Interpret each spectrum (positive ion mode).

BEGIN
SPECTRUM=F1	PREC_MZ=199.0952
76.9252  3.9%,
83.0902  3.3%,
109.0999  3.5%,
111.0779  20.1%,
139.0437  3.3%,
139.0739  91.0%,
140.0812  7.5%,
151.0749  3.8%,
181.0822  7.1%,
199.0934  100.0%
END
Precursor loses C2H4O2 to 139.0739. Tentative formulas, best first: C10H15O4+ 0.65. The first would be C10H14O4 as [M+H]+. Assuming C10H15O4+: main product ions: 151.0749 C9H11O2+, 139.0739 C8H11O2+. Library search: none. tR 3.8 min.

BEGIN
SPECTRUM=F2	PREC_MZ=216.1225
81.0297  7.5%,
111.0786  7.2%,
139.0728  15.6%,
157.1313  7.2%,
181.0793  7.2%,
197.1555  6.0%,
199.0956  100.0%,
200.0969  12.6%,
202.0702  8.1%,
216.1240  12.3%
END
Ion formula probably C10H18NO4+. This scan alone may not settle the call. tR 3.8 min.
Assigned peaks: 199.0956 C10H15O4+; 216.1240 C10H18NO4+ (precursor)

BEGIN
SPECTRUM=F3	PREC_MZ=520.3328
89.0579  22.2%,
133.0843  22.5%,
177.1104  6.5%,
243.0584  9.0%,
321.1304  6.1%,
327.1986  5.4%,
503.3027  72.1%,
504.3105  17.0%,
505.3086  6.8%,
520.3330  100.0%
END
Precursor loses NH3 to 503.3027. Formula: undetermined. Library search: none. tR 3.9 min.

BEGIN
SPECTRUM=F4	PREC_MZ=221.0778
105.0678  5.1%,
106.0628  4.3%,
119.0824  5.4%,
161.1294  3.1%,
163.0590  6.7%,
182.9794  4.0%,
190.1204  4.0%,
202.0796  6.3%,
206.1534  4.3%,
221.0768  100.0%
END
Ion formula probably C10H14NaO4+. This scan alone may not settle the call. tR 3.9 min.

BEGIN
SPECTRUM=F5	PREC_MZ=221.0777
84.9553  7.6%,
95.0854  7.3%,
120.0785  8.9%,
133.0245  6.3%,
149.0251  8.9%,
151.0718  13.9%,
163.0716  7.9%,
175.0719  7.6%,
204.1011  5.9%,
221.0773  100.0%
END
Ion formula probably C10H14NaO4+. tR 3.9 min.
Assigned peaks: 95.0854 C7H11+; 133.0245 C6H6NaO2+; 151.0718 C7H12NaO2+; 163.0716 C8H12NaO2+; 175.0719 C9H12NaO2+; 221.0773 C10H14NaO4+ (precursor)

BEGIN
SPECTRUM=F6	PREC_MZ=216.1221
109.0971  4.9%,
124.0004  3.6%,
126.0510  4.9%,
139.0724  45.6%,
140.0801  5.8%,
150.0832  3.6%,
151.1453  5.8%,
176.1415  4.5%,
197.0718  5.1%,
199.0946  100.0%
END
Ion formula probably C10H18NO4+. tR 3.9 min.
Assigned peaks: 199.0946 C10H15O4+

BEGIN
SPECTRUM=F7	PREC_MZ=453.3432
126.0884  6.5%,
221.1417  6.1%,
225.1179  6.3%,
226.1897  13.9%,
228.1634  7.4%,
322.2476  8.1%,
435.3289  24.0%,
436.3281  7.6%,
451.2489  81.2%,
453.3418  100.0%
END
Ion formula probably C24H45N4O4+. tR 3.9 min.

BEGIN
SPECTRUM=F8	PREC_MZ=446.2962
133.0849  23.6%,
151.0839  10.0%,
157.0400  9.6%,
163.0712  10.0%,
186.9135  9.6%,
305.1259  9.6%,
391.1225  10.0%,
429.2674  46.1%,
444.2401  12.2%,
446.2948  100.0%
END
Ion formula probably C19H44NO10+. This scan alone may not settle the call. tR 3.9 min.

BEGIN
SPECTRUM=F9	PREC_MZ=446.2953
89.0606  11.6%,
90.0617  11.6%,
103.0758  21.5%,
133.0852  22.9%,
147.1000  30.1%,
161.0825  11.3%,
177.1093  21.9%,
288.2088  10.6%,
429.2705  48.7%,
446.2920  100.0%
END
Ion formula probably C19H44NO10+. tR 3.9 min.

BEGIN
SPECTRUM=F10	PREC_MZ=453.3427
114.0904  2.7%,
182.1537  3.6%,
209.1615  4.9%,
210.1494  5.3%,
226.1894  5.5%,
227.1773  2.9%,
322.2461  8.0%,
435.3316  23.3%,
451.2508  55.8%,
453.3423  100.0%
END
Ion formula probably C24H45N4O4+. tR 3.9 min.

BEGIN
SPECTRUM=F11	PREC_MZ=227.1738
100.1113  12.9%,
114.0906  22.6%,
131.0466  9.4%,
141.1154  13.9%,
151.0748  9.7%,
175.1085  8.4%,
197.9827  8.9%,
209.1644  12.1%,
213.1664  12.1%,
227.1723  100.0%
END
Composition C12H23N2O2+; not identified further. This scan alone may not settle the call. tR 3.9 min.

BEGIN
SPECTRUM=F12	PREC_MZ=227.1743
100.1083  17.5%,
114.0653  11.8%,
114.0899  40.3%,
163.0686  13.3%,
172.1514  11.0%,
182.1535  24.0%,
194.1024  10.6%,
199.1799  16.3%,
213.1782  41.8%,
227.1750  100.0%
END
Composition C12H23N2O2+; not identified further. This scan alone may not settle the call. tR 4.0 min.

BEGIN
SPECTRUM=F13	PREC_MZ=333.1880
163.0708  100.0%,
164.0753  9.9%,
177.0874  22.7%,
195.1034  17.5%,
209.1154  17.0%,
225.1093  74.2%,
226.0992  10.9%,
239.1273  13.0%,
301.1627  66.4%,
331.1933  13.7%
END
C12H25N6O5+; most likely C12H24N6O5 as [M+H]+. No structure assigned. This scan alone may not settle the call. tR 4.0 min.
Candidates for C12H24N6O5 [M+H]+, with the chance of each: 0.42 COCN(COC)c1nc(NCO)nc(N(COC)COC)n1; 0.27 COCNc1nc(N(CO)COC)nc(N(COC)COC)n1; 0.31 other
Assigned peaks: 177.0874 C7H9N6+; 225.1093 C10H15N3O3+•

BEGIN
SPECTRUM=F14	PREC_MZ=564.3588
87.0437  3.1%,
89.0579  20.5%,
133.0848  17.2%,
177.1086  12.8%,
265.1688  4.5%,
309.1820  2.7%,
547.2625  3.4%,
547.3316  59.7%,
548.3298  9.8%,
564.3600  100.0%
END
Small ions: 133.0848 C6H13O3+, 87.0437 C4H7O2+. Often a marker: 133.0848 (polyethylene glycol unit); isomers are possible. Tentative formulas, best first: C28H51N3NaO7+ 0.18. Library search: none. tR 4.0 min.

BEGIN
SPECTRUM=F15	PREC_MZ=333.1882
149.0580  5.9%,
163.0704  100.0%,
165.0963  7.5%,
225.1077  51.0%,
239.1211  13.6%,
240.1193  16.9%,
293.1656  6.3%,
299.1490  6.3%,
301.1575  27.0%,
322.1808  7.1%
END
C12H25N6O5+; most likely C12H24N6O5 as [M+H]+. No structure assigned. This scan alone may not settle the call. tR 4.0 min.
Candidates for C12H24N6O5 [M+H]+, with the chance of each: 0.42 COCN(COC)c1nc(NCO)nc(N(COC)COC)n1; 0.27 COCNc1nc(N(CO)COC)nc(N(COC)COC)n1; 0.31 other
Assigned peaks: 163.0704 C5H11N2O4+; 165.0963 C4H13N4O3+; 240.1193 C10H16N4O3+•

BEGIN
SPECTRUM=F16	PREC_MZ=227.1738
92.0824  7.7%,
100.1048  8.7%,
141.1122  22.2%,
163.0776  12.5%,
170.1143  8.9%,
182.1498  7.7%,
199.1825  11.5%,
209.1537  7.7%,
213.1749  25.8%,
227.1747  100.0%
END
Composition C12H23N2O2+; not identified further. This scan alone may not settle the call. tR 4.0 min.

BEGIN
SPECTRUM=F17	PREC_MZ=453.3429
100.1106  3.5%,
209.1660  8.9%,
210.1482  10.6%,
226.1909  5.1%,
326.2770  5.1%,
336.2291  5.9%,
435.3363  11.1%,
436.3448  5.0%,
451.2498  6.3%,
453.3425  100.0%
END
Ion formula probably C24H45N4O4+. This scan alone may not settle the call. tR 4.0 min.

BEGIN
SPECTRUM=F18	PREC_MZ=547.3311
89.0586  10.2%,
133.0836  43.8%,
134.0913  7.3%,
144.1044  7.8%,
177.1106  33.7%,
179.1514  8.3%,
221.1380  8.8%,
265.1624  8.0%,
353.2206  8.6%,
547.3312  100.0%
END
Ion formula probably C24H51O13+. This scan alone may not settle the call. tR 4.0 min.

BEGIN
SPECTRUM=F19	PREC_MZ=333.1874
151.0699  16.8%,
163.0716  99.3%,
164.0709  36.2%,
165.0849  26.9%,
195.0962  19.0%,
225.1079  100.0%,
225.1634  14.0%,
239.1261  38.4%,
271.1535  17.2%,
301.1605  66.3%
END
Composition C12H25N6O5+; not identified further. This scan alone may not settle the call. tR 4.0 min.

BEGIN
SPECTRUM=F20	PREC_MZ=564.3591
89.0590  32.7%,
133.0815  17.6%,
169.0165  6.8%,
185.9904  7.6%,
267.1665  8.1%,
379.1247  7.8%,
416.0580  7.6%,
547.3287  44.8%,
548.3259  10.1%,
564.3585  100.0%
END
Precursor loses NH3 to 547.3287. Small ions: 89.0590 C4H9O2+. Often a marker: 89.0590 (polyethylene glycol unit); isomers are possible. Formula: undetermined. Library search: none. tR 4.0 min.

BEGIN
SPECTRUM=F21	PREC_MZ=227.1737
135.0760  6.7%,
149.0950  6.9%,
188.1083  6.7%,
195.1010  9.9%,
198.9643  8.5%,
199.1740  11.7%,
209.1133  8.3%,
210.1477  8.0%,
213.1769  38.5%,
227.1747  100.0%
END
Ion formula probably C12H23N2O2+. This scan alone may not settle the call. tR 4.0 min.

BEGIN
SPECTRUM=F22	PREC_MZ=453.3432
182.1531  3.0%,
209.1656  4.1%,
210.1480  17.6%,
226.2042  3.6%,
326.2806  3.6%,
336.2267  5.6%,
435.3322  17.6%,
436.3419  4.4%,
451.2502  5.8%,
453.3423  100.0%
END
Ion formula probably C24H45N4O4+. tR 4.0 min.

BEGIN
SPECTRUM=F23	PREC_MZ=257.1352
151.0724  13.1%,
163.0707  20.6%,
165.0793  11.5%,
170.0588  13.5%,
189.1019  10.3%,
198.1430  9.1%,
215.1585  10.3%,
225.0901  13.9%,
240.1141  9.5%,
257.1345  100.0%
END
[M+H]+ of C9H16N6O3, probably Decarbamoylsaxitoxin, NC1=NC23C(N1)C(CO)N=C(N)N2CCC3(O)O. tR 4.1 min.

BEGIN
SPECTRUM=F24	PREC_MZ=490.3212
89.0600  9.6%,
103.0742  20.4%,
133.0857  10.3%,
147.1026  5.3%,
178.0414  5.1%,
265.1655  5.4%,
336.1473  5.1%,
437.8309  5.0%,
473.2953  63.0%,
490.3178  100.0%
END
Ion formula probably C21H48NO11+. tR 4.1 min.

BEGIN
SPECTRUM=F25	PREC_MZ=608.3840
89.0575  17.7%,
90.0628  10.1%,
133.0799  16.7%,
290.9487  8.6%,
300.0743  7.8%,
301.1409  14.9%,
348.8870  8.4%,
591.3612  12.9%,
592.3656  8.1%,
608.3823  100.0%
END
Ion formula probably C26H58NO14+. This scan alone may not settle the call. tR 4.1 min.

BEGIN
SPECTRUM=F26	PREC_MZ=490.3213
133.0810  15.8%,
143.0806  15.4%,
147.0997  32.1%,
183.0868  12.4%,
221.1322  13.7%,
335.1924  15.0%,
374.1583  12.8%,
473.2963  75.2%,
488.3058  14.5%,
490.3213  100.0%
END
Composition C21H48NO11+; not identified further. This scan alone may not settle the call. tR 4.1 min.

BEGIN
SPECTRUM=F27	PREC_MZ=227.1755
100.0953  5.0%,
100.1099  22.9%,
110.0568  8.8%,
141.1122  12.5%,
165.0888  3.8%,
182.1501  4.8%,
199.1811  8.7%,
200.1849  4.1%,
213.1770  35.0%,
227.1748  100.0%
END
Formula: undetermined. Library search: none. tR 4.1 min.

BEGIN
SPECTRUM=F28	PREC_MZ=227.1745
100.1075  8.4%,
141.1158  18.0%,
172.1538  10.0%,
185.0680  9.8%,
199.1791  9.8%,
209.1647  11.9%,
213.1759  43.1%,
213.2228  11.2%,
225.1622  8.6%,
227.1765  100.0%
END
Precursor loses CO to 199.1791. Formula: undetermined. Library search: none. tR 4.2 min.

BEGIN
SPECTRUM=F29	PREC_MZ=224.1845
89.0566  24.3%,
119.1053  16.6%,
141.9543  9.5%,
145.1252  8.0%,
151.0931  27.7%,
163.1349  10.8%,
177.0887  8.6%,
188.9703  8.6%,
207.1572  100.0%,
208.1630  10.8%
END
Precursor loses NH3 to 207.1572. Small ions: 119.1053 C6H15O2+. Formula: undetermined. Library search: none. tR 4.2 min.

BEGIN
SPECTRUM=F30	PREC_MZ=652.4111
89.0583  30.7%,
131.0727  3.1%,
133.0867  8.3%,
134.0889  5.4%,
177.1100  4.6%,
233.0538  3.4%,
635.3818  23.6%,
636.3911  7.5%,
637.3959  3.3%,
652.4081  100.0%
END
Ion formula probably C28H62NO15+. tR 4.2 min.
Assigned peaks: 89.0583 C4H9O2+; 177.1100 C8H17O4+; 635.3818 C28H59O15+; 652.4081 C28H62NO15+ (precursor)

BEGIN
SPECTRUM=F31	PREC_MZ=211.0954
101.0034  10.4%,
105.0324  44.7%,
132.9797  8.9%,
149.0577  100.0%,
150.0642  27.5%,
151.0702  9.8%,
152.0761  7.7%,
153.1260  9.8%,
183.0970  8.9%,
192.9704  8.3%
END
C11H15O4+; most likely C11H14O4 as [M+H]+. No structure assigned. This scan alone may not settle the call. tR 4.2 min.
Assigned peaks: 105.0324 C7H5O+; 149.0577 C9H9O2+

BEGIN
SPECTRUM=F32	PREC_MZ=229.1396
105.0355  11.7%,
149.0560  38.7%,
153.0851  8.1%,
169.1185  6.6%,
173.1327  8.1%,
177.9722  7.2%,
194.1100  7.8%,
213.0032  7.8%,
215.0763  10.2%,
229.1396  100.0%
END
Ion formula probably C10H22NaO4+. This ion alone may not settle the call. tR 4.2 min.

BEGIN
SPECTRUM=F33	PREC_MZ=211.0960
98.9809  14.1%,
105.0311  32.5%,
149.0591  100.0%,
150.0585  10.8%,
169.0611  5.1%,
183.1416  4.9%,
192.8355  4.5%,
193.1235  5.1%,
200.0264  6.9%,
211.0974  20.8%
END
C11H15O4+; most likely C11H14O4 as [M+H]+. No structure assigned. This scan alone may not settle the call. tR 4.2 min.
Assigned peaks: 149.0591 C9H9O2+; 211.0974 C11H15O4+ (precursor)

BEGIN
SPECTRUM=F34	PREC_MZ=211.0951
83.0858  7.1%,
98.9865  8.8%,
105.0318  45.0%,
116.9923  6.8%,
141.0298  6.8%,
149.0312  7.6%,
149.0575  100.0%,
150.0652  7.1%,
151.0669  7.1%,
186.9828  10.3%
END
Composition C11H15O4+; not identified further. This scan alone may not settle the call. Some main peaks are unassigned, so the spectrum may be mixed. tR 4.3 min.

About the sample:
Species named by the depositors: Sediment community
Acquired on: maXis
Study design: Standards and controls accompanying a study of the metabolome of Belizean sediment. The runs include pure compound standards, a resin blank and sediment extracts made with different solvents.
Material: sediment extract
Method: maXis
Data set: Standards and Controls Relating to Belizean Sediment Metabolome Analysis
Keywords: Sediment metabolome
